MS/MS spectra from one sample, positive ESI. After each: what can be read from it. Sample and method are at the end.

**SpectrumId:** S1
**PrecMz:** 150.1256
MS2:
105.0319 2
135.1033 11 "C9H13N+•"
144.9893 1
150.1270 100 "precursor"
Call: Best ion formula, uncertain: C10H16N+. Retention 5.9 min.

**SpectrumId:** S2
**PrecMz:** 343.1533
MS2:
105.0331 22 "C7H5O+"
163.0749 100 "C10H11O2+"
164.0784 10
Call: Likely Di(propylene glycol) dibenzoate, CC(COCC(C)OC(=O)c1ccccc1)OC(=O)c1ccccc1 or a close isomer (C20H22O5, [M+H]+). Likely class: Benzene and substituted derivatives. Retention 6.0 min.
Candidates for C20H22O5 [M+H]+, with the chance of each: Di(propylene glycol) dibenzoate, CC(COCC(C)OC(=O)c1ccccc1)OC(=O)c1ccccc1: 34% | 2-(2-benzoyloxypropoxy)propyl benzoate, CC(COC(=O)c1ccccc1)OCC(C)OC(=O)c1ccccc1: 11% | 3-(3-benzoyloxypropoxy)propyl benzoate, O=C(OCCCOCCCOC(=O)c1ccccc1)c1ccccc1: 10% | 2-(1-benzoyloxypropan-2-yloxy)propyl benzoate, CC(COC(=O)c1ccccc1)OC(C)COC(=O)c1ccccc1: 9% | other: 36%

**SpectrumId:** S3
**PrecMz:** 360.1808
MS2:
105.0331 12 "C7H5O+"
163.0747 100 "C10H11O2+"
164.0782 10
Call: Tentatively Di(propylene glycol) dibenzoate, CC(COCC(C)OC(=O)c1ccccc1)OC(=O)c1ccccc1 (C20H22O5, [M+NH4]+). Likely class: Benzene and substituted derivatives. Retention 6.0 min.
Candidates for C20H22O5 [M+NH4]+, with the chance of each: Di(propylene glycol) dibenzoate, CC(COCC(C)OC(=O)c1ccccc1)OC(=O)c1ccccc1: 51% | 2-(2-benzoyloxypropoxy)propyl benzoate, CC(COC(=O)c1ccccc1)OCC(C)OC(=O)c1ccccc1: 14% | 2-(1-benzoyloxypropan-2-yloxy)propyl benzoate, CC(COC(=O)c1ccccc1)OC(C)COC(=O)c1ccccc1: 6% | 3-(3-benzoyloxypropoxy)propyl benzoate, O=C(OCCCOCCCOC(=O)c1ccccc1)c1ccccc1: 4% | other: 25%

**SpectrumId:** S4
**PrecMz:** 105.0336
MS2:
77.0389 27 "C6H5+ (loss of CO)"
95.0492 13
105.0341 100 "precursor"
Call: Ion C7H5O+, likely [M+H]+ of C7H4O; structure open. This scan alone may not settle the call. Retention 6.0 min.

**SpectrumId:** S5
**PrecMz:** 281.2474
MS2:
81.0703 45 "C6H9+"
83.0854 86 "C6H11+"
95.0827 30
97.1012 100 "C7H13+"
121.1018 31 "C9H13+"
123.0805 34 "C8H11O+"
133.0999 40
161.1312 41
263.2376 98 "C18H31O+ (loss of H2O)"
264.2435 31
Call: Ion C18H33O2+, likely [M+H]+ of C18H32O2; structure open. Likely class: Fatty Acyls. Retention 6.0 min.

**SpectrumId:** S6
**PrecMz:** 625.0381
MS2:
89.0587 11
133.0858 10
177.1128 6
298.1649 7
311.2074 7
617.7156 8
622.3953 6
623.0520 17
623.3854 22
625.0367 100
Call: Fragments with one fitting formula: 89.0587 C4H9O2+. Commonly read as 89.0587 (polyethylene glycol unit), though other structures fit. Retention 6.1 min.

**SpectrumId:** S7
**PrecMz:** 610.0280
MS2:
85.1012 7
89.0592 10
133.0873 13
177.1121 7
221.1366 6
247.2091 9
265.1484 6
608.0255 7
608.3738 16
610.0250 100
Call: Fragments with one fitting formula: 89.0592 C4H9O2+, 85.1012 C6H13+. Commonly read as 89.0592 (polyethylene glycol unit), though other structures fit. Retention 6.1 min.

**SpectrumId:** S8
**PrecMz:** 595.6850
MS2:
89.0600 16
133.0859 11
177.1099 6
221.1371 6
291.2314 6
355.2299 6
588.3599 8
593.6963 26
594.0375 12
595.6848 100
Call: Fragments with one fitting formula: 133.0859 C6H13O3+, 89.0600 C4H9O2+. Commonly read as 133.0859 (polyethylene glycol unit), 89.0600 (polyethylene glycol unit), though other structures fit. Retention 6.1 min.

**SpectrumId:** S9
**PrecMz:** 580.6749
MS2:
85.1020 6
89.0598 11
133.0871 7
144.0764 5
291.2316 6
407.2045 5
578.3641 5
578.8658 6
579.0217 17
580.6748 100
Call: Fragments with one fitting formula: 144.0764 C5H10N3O2+, 89.0598 C4H9O2+. Commonly read as 89.0598 (polyethylene glycol unit), though other structures fit. Retention 6.1 min.

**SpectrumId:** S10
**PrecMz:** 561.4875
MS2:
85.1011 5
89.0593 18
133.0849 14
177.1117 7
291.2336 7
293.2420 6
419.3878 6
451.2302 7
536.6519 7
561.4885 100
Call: Best ion formula, uncertain: C36H65O4+. This scan alone may not settle the call. Retention 6.1 min.

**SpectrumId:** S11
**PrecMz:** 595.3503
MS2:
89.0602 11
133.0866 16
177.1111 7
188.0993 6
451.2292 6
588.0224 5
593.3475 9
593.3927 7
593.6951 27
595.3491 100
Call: Fragments with one fitting formula: 133.0866 C6H13O3+, 89.0602 C4H9O2+. Commonly read as 133.0866 (polyethylene glycol unit), 89.0602 (polyethylene glycol unit), though other structures fit. Retention 6.1 min.

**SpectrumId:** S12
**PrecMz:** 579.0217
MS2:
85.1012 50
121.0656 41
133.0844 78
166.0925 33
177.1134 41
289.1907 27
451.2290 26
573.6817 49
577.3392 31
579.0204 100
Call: Fragments with one fitting formula: 121.0656 C8H9O+, 85.1012 C6H13+. Retention 6.1 min.

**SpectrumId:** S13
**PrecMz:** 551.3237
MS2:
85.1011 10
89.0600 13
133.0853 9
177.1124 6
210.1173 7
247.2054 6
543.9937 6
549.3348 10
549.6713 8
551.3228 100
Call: Fragments with one fitting formula: 89.0600 C4H9O2+, 85.1011 C6H13+. Commonly read as 89.0600 (polyethylene glycol unit), though other structures fit. Retention 6.1 min.

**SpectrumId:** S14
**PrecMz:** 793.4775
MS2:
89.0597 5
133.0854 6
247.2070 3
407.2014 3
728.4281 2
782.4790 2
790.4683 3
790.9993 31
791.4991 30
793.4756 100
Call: Fragments with one fitting formula: 89.0597 C4H9O2+. Commonly read as 89.0597 (polyethylene glycol unit), though other structures fit. Retention 6.1 min.

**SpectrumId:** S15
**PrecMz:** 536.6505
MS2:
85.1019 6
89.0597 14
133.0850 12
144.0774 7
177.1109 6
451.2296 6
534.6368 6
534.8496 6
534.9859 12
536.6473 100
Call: Fragments with one fitting formula: 89.0597 C4H9O2+, 85.1019 C6H13+. Commonly read as 89.0597 (polyethylene glycol unit), though other structures fit. Retention 6.1 min.

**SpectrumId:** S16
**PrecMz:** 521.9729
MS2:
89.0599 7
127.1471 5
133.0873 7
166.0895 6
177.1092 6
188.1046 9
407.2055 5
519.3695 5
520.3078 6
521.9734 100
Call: Fragments with one fitting formula: 127.1471 C9H19+, 89.0599 C4H9O2+. Commonly read as 89.0599 (polyethylene glycol unit), though other structures fit. Retention 6.1 min.

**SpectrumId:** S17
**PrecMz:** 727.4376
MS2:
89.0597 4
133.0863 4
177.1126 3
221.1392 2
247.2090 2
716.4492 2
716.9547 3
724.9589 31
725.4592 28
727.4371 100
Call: Fragments with one fitting formula: 133.0863 C6H13O3+, 89.0597 C4H9O2+. Retention 6.1 min.

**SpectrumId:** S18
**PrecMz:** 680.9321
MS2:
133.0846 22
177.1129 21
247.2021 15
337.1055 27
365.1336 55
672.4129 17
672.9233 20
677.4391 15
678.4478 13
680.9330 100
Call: No annotation. Retention 6.1 min.

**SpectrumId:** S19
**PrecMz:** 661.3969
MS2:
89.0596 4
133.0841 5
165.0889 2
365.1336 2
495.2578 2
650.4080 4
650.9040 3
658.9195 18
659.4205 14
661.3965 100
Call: Fragments with one fitting formula: 89.0596 C4H9O2+. Commonly read as 89.0596 (polyethylene glycol unit), though other structures fit. Retention 6.2 min.

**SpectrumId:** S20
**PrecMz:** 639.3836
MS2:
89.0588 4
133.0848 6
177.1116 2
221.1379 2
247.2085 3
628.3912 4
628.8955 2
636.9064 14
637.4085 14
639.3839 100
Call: Fragments with one fitting formula: 89.0588 C4H9O2+. Commonly read as 89.0588 (polyethylene glycol unit), though other structures fit. Retention 6.2 min.

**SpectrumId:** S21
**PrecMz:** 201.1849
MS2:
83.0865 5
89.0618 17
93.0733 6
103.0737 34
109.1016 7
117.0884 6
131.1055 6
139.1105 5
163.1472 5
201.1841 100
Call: Ion formula C12H25O2+; adduct and structure open. This scan alone may not settle the call. Retention 6.2 min.

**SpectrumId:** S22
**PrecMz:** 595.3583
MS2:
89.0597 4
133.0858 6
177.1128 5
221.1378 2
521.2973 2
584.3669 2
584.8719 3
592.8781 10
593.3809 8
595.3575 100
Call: Fragments with one fitting formula: 89.0597 C4H9O2+. Commonly read as 89.0597 (polyethylene glycol unit), though other structures fit. Retention 6.2 min.

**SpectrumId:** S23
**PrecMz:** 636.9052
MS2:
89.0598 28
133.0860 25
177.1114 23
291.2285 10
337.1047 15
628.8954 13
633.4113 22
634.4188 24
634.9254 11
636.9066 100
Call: Fragments with one fitting formula: 133.0860 C6H13O3+, 89.0598 C4H9O2+. Commonly read as 133.0860 (polyethylene glycol unit), 89.0598 (polyethylene glycol unit), though other structures fit. Retention 6.2 min.

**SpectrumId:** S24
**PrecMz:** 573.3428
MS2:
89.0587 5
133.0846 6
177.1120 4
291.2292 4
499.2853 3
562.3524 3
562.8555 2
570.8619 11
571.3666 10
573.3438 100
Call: Fragments with one fitting formula: 89.0587 C4H9O2+. Commonly read as 89.0587 (polyethylene glycol unit), though other structures fit. Retention 6.2 min.

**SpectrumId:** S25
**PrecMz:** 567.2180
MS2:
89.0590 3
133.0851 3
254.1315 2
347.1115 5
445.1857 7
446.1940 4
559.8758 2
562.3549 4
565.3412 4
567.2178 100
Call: Best ion formula, uncertain: C29H36NaO10+. This scan alone may not settle the call. Retention 6.2 min.

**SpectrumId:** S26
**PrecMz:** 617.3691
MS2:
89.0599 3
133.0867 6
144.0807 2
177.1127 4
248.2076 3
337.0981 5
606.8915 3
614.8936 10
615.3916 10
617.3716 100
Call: Fragments with one fitting formula: 144.0807 C10H10N+, 133.0867 C6H13O3+, 89.0599 C4H9O2+. Commonly read as 133.0867 (polyethylene glycol unit), 89.0599 (polyethylene glycol unit), though other structures fit. Retention 6.2 min.

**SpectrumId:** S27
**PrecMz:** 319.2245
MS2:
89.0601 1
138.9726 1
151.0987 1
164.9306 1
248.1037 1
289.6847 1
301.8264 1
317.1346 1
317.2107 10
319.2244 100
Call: Fragments with one fitting formula: 89.0601 C4H9O2+. Retention 6.2 min.

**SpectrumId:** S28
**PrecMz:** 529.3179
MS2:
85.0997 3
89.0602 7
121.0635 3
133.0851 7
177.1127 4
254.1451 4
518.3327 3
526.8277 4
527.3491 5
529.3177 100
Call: Best ion formula, uncertain: C31H45O7+. This scan alone may not settle the call. Retention 6.2 min.

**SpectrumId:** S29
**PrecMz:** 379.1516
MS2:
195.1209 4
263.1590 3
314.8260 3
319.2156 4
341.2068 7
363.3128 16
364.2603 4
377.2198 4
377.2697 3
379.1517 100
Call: Unassigned. Retention 6.2 min.

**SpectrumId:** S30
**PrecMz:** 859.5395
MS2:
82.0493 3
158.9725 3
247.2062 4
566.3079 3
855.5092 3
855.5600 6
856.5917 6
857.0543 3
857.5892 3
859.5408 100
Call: Best ion formula, uncertain: C43H80NaO15+. This scan alone may not settle the call. Retention 6.2 min.

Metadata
Species: Homo sapiens
Mass spectrometer: maXis
Run details: material: feces
Data set: Danone fermentation study
Accession: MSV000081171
